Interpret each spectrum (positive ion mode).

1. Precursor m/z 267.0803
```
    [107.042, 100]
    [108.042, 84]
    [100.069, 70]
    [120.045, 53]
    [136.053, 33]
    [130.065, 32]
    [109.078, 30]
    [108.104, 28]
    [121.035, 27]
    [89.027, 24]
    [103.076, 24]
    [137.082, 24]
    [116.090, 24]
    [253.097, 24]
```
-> Small ions: 130.065 C9H8N+, 103.076 C5H11O2+. Retention 3.8 min.

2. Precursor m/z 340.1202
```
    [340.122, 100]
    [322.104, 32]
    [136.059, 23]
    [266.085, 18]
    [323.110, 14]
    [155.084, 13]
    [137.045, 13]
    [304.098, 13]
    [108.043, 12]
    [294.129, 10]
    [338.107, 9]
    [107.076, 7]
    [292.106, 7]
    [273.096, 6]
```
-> Neutral losses: 2 H2O to 304.098. Retention 3.1 min.

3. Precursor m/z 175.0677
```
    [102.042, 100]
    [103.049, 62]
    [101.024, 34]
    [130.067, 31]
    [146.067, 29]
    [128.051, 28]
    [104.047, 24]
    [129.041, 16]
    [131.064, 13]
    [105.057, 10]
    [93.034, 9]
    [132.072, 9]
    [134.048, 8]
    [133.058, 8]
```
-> Unassigned. Retention 3.1 min.

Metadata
Species: Niallia circulans
Instrument: micrOTOF-Q II
Preparation in this study: Cultivation in A1 liquid medium, ethyl acetate extraction, LC-MS on micrOTOF-Q II.
Extract: ethyl acetate
Material: culture extract
Medium: A1 liquid medium
Data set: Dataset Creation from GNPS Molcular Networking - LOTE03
Keywords: Marine, Bacteria
Accession: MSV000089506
